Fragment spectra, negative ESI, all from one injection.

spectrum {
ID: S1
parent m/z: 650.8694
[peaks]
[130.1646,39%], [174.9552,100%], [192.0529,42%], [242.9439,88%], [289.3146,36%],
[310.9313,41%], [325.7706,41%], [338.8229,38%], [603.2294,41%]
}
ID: Likely inorganic or metal-containing ion. RT = 3.6 min Energy setting: 25.

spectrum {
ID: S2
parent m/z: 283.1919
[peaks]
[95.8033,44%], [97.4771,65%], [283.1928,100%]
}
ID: Ion formula probably C16H27O4-. A better scan would help confirm this. The spectrum may be mixed. RT = 3.5 min Energy setting: 25.

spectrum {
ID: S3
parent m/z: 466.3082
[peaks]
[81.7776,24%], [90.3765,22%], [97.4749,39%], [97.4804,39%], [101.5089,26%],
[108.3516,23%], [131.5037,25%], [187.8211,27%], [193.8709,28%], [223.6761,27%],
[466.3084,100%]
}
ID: Ion formula probably C27H45O4S-. The selected precursor is its M+1 isotope peak. RT = 3.6 min Energy setting: 25.

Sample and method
Source: Homo sapiens
Mass spectrometer: Thermo Q Exactive Orbitrap
Sample: blank or medium control
Medium: DMEM with 10% fetal bovine serum
Material: renal cancer cells
Method: negative ion mode
Genotype: control shRNA (shNC)
Strain: RCC4
Extract: methanol-chloroform lipid extraction
Dataset: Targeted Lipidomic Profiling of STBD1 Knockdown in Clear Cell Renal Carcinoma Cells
